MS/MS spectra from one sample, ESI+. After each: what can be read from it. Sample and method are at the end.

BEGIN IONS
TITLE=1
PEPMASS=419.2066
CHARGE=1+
107.0857 41 C8H11+
119.0856 62 C9H11+
133.1013 42 C10H13+
145.1013 47 C11H13+
173.0967 44 C12H13O+
337.1796 49 C22H25O3+ (loss of CH6O4)
355.1907 63 C22H27O4+ (loss of CH2O2 + H2O)
373.2010 40 C22H29O5+ (loss of CH2O2)
383.1835 67
401.1974 100 C23H29O6+ (loss of H2O)
END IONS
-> Likely formula C23H30O7 ([M+H]+, ion C23H31O7+). Retention time: 452 s.

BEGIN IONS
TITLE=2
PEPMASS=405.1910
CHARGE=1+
119.0856 18 C9H11+
281.1537 20 C19H21O2+ (loss of C3H8O5)
295.1695 19 C20H23O2+ (loss of C2H6O5)
323.1643 21 C21H23O3+ (loss of CH6O4)
327.1598 20 C20H23O4+ (loss of C2H6O3)
341.1747 31 C21H25O4+ (loss of CH2O2 + H2O)
359.1855 30 C21H27O5+ (loss of CH2O2)
369.1682 28
387.1788 42
405.1906 100 C22H29O7+ (precursor)
END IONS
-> Likely formula C22H28O7 ([M+H]+, ion C22H29O7+). Retention time: 427 s.

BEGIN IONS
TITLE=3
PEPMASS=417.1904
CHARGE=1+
107.0857 12 C8H11+
119.0860 13 C9H11+
173.0966 12 C12H13O+
339.1595 12 C21H23O4+ (loss of C2H6O3)
353.1732 14
353.2113 14
371.1861 14 C22H27O5+ (loss of CH2O2)
399.1736 17
399.2256 19
417.1917 100 C23H29O7+ (precursor)
END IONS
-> Composition C23H29O7+; not identified further. This scan alone may not settle the call. Retention time: 458 s.

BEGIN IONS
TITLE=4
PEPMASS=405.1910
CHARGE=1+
119.0858 22 C9H11+
171.1173 20 C13H15+
281.1540 20 C19H21O2+ (loss of C3H8O5)
295.1702 21 C20H23O2+ (loss of C2H6O5)
327.1592 23 C20H23O4+ (loss of C2H6O3)
341.1753 43 C21H25O4+ (loss of CH2O2 + H2O)
359.1861 34 C21H27O5+ (loss of CH2O2)
369.1682 42
387.1787 52
405.1909 100 C22H29O7+ (precursor)
END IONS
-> Likely formula C22H28O7 ([M+H]+, ion C22H29O7+). Retention time: 433 s.

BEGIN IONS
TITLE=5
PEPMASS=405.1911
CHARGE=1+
107.0855 17 C8H11+
281.1544 16 C19H21O2+ (loss of C3H8O5)
295.1702 17 C20H23O2+ (loss of C2H6O5)
341.1755 18 C21H25O4+ (loss of CH2O2 + H2O)
359.1855 22 C21H27O5+ (loss of CH2O2)
369.1686 14
369.2075 15
387.1773 30
387.2278 16
405.1916 100 C22H29O7+ (precursor)
END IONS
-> Likely formula C22H28O7 ([M+H]+, ion C22H29O7+). Retention time: 458 s.

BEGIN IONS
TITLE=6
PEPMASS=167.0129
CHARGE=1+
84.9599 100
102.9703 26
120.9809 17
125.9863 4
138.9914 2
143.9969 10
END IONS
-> Likely inorganic or metal-containing ion. Retention time: 462 s.

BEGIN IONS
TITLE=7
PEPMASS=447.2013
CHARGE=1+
107.0859 17 C8H11+
109.0649 16 C7H9O+
121.1011 18 C9H13+
133.1013 16 C10H13+
159.1172 16 C12H15+
161.0964 15 C11H13O+
383.2227 18
429.1874 20
429.2302 21
447.2029 100 C24H31O8+ (precursor)
END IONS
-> Composition C24H31O8+; not identified further. Retention time: 453 s.

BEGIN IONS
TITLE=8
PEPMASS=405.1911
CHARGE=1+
95.0857 16 C7H11+
197.1329 17 C15H17+
281.1535 21 C19H21O2+ (loss of C3H8O5)
313.1812 16 C20H25O3+ (loss of C2H4O4)
323.1644 19 C21H23O3+ (loss of CH6O4)
341.1758 29 C21H25O4+ (loss of CH2O2 + H2O)
359.1857 22 C21H27O5+ (loss of CH2O2)
369.1700 21 C22H25O5+ (loss of 2 H2O)
387.1789 40
405.1908 100 C22H29O7+ (precursor)
END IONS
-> Likely formula C22H28O7 ([M+H]+, ion C22H29O7+). Retention time: 451 s.

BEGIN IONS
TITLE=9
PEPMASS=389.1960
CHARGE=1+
157.1016 12 C12H13+
243.1518 40
283.1692 13 C19H23O2+ (loss of C3H6O4)
297.1857 14 C20H25O2+ (loss of C2H4O4)
325.1807 21 C21H25O3+ (loss of CH2O2 + H2O)
329.1745 12 C20H25O4+ (loss of C2H4O2)
343.1906 13 C21H27O4+ (loss of CH2O2)
353.1753 15 C22H25O4+ (loss of 2 H2O)
371.1855 33 C22H27O5+ (loss of H2O)
389.1959 100 C22H29O6+ (precursor)
END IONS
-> Likely formula C22H28O6 ([M+H]+, ion C22H29O6+). Retention time: 476 s.

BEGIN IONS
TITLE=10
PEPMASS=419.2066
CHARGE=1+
157.1013 43 C12H13+
159.1174 46 C12H15+
295.1696 48 C20H23O2+ (loss of C3H8O5)
337.1804 58 C22H25O3+ (loss of CH6O4)
341.1746 44 C21H25O4+ (loss of C2H6O3)
355.1907 100 C22H27O4+ (loss of CH2O2 + H2O)
383.1861 69 C23H27O5+ (loss of 2 H2O)
401.1501 54
401.1992 79
419.2103 87 C23H31O7+ (precursor)
END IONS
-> Likely formula C23H30O7 ([M+H]+, ion C23H31O7+). Retention time: 431 s.

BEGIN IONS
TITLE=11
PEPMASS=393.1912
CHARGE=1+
165.0552 40 C9H9O3+
165.1274 23 C11H17O+
171.1171 22 C13H15+
185.1330 20 C14H17+
315.1603 21 C19H23O4+ (loss of C2H6O3)
329.1756 25 C20H25O4+ (loss of CH2O2 + H2O)
347.1862 100 C20H27O5+ (loss of CH2O2)
357.1696 23 C21H25O5+ (loss of 2 H2O)
375.1784 50
393.1931 56 C21H29O7+ (precursor)
END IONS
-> Likely formula C21H28O7 ([M+H]+, ion C21H29O7+). Retention time: 478 s.

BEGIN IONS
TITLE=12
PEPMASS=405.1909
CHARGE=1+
133.1015 15 C10H13+
145.1015 15 C11H13+
173.0966 14 C12H13O+
341.1750 26 C21H25O4+ (loss of CH2O2 + H2O)
345.1717 21
359.1852 16 C21H27O5+ (loss of CH2O2)
369.1694 15 C22H25O5+ (loss of 2 H2O)
369.2093 18
387.1771 40
405.1907 100 C22H29O7+ (precursor)
END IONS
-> Likely formula C22H28O7 ([M+H]+, ion C22H29O7+). Retention time: 471 s.

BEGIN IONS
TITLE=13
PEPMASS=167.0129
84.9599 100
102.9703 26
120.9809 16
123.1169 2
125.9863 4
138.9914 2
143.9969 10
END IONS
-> Likely inorganic or metal-containing ion. Retention time: 456 s.

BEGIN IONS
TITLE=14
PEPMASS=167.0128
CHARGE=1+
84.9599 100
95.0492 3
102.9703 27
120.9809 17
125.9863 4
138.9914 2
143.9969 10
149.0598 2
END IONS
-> Likely inorganic or metal-containing ion. Retention time: 426 s.

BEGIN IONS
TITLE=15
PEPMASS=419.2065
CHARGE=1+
107.0857 39 C8H11+
295.1697 38 C20H23O2+ (loss of C3H8O5)
337.1801 40 C22H25O3+ (loss of CH6O4)
341.1750 39 C21H25O4+ (loss of C2H6O3)
355.1900 56 C22H27O4+ (loss of CH2O2 + H2O)
373.2041 47
383.1859 46 C23H27O5+ (loss of 2 H2O)
401.1572 41
401.2004 70
419.2094 100 C23H31O7+ (precursor)
END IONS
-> Composition C23H31O7+; not identified further. Retention time: 439 s.

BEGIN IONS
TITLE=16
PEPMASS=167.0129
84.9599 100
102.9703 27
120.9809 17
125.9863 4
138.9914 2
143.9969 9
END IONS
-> Likely inorganic or metal-containing ion. Retention time: 450 s.

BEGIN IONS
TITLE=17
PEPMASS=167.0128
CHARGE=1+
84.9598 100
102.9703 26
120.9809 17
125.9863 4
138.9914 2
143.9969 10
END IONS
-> Likely inorganic or metal-containing ion. Retention time: 468 s.

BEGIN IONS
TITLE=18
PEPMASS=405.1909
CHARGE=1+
281.1538 11 C19H21O2+ (loss of C3H8O5)
295.1688 12 C20H23O2+ (loss of C2H6O5)
299.1649 15 C19H23O3+ (loss of C3H6O4)
323.1650 13 C21H23O3+ (loss of CH6O4)
327.1593 15 C20H23O4+ (loss of C2H6O3)
341.1752 22 C21H25O4+ (loss of CH2O2 + H2O)
359.1841 14
369.1680 18
387.1784 24
405.1901 100 C22H29O7+ (precursor)
END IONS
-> Likely formula C22H28O7 ([M+H]+, ion C22H29O7+). Retention time: 439 s.

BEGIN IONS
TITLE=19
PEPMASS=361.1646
119.0858 15 C9H11+
255.1388 16 C17H19O2+ (loss of C3H6O4)
269.1538 20 C18H21O2+ (loss of C2H4O4)
297.1487 30 C19H21O3+ (loss of CH2O2 + H2O)
297.1850 22
315.1594 33 C19H23O4+ (loss of CH2O2)
325.1436 16 C20H21O4+ (loss of 2 H2O)
343.1541 32 C20H23O5+ (loss of H2O)
343.1909 31
361.1632 100 C20H25O6+ (precursor)
END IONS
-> Likely formula C20H24O6 ([M+H]+, ion C20H25O6+). Retention time: 447 s.

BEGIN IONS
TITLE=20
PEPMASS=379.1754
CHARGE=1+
255.1387 37 C17H19O2+ (loss of C3H8O5)
297.1487 38 C19H21O3+ (loss of CH6O4)
301.1440 39 C18H21O4+ (loss of C2H6O3)
315.1593 54 C19H23O4+ (loss of CH2O2 + H2O)
315.1963 45
333.1698 42 C19H25O5+ (loss of CH2O2)
343.1533 45 C20H23O5+ (loss of 2 H2O)
361.1636 64
361.2044 48
379.1745 100 C20H27O7+ (precursor)
END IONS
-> Likely formula C20H26O7 ([M+H]+, ion C20H27O7+). Retention time: 442 s.

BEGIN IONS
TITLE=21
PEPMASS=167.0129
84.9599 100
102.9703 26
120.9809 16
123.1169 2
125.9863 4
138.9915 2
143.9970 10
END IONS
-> Likely inorganic or metal-containing ion. Retention time: 444 s.

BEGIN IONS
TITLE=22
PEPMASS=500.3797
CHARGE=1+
81.0701 3
87.0444 3
99.0806 4 C6H11O+
115.0757 8 C6H11O2+
117.0911 100 C6H13O2+
175.1330 39 C9H19O3+
233.1753 10 C12H25O4+
251.1850 3
405.1968 3
483.3537 6 C24H51O9+ (loss of NH3)
END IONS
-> Likely PPG (8), CC(O)COC(C)COC(C)COC(C)COC(C)COC(C)COC(C)COC(C)CO (C24H50O9, [M+NH4]+). Likely class: Organooxygen compounds. Retention time: 464 s.
Ranked candidates for C24H50O9 [M+NH4]+: PPG (8), CC(O)COC(C)COC(C)COC(C)COC(C)COC(C)COC(C)COC(C)CO: 0.76; OCCCOCCCOCCCOCCCOCCCOCCCOCCCOCCCO: 0.05; CC(O)COC(C)COC(C)COC(C)COCC(C)OCC(C)OCC(C)OCC(C)O: 0.04; none of these: 0.15

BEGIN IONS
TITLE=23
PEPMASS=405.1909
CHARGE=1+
119.0859 21 C9H11+
295.1700 20 C20H23O2+ (loss of C2H6O5)
297.1847 26 C20H25O2+ (loss of C2H4O5)
327.1599 20 C20H23O4+ (loss of C2H6O3)
341.1743 19 C21H25O4+ (loss of CH2O2 + H2O)
341.2115 25
359.1850 22 C21H27O5+ (loss of CH2O2)
387.1751 34
387.2180 23
405.1899 100 C22H29O7+ (precursor)
END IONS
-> Likely formula C22H28O7 ([M+H]+, ion C22H29O7+). Retention time: 477 s.

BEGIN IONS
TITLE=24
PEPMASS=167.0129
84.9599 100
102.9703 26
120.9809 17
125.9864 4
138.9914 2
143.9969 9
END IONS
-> Likely inorganic or metal-containing ion. Retention time: 438 s.

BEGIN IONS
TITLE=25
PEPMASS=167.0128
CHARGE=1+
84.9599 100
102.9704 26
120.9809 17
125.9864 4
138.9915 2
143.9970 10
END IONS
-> Likely inorganic or metal-containing ion. Retention time: 481 s.

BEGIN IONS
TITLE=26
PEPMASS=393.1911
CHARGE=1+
119.0856 34 C9H11+
171.1166 31 C13H15+
269.1540 32 C18H21O2+ (loss of C3H8O5)
287.1641 35 C18H23O3+ (loss of C3H6O4)
315.1591 33 C19H23O4+ (loss of C2H6O3)
329.1747 58 C20H25O4+ (loss of CH2O2 + H2O)
347.1864 37 C20H27O5+ (loss of CH2O2)
357.1701 39 C21H25O5+ (loss of 2 H2O)
375.1776 55
393.1921 100 C21H29O7+ (precursor)
END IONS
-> Likely formula C21H28O7 ([M+H]+, ion C21H29O7+). Retention time: 453 s.

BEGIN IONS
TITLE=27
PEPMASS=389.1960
283.1694 26 C19H23O2+ (loss of C3H6O4)
297.1857 21 C20H25O2+ (loss of C2H4O4)
311.1644 28 C20H23O3+ (loss of C2H6O3)
325.1801 39 C21H25O3+ (loss of CH2O2 + H2O)
329.1755 22 C20H25O4+ (loss of C2H4O2)
343.1909 36 C21H27O4+ (loss of CH2O2)
353.1752 49 C22H25O4+ (loss of 2 H2O)
371.1417 23
371.1873 58
389.1971 100 C22H29O6+ (precursor)
END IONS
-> Likely formula C22H28O6 ([M+H]+, ion C22H29O6+). Retention time: 428 s.

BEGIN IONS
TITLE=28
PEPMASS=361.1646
255.1388 18 C17H19O2+ (loss of C3H6O4)
269.1538 16 C18H21O2+ (loss of C2H4O4)
273.1493 19 C17H21O3+ (loss of C3H4O3)
297.1494 21 C19H21O3+ (loss of CH2O2 + H2O)
297.1859 22
315.1591 26 C19H23O4+ (loss of CH2O2)
315.1965 16
343.1541 29 C20H23O5+ (loss of H2O)
343.1908 27
361.1634 100 C20H25O6+ (precursor)
END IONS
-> Likely formula C20H24O6 ([M+H]+, ion C20H25O6+). Retention time: 465 s.

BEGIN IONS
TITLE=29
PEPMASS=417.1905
105.0701 11 C8H9+
119.0856 11 C9H11+
133.1012 12 C10H13+
145.1014 11 C11H13+
353.1742 14 C22H25O4+ (loss of CH2O2 + H2O)
353.2110 12
371.1842 16
381.2073 15
399.1745 20
417.1900 100 C23H29O7+ (precursor)
END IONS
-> Composition C23H29O7+; not identified further. This scan alone may not settle the call. Retention time: 467 s.

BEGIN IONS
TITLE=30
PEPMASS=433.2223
109.1012 45 C8H13+
121.0651 47 C8H9O+
121.1017 49 C9H13+
199.1120 52 C14H15O+
309.1494 48
369.2064 63 C23H29O4+ (loss of CH2O2 + H2O)
392.1806 76
397.2007 67 C24H29O5+ (loss of 2 H2O)
415.2192 87
433.2285 100
END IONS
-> Ion formula probably C24H33O7+. Retention time: 459 s.

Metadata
Source given for the study: environmental samples
Instrument: Q Exactive
Extract: solid phase extraction (PPL), methanol
Material: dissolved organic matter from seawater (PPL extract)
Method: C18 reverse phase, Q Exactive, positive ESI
Data set: Lab ETNP 2017 and 2018
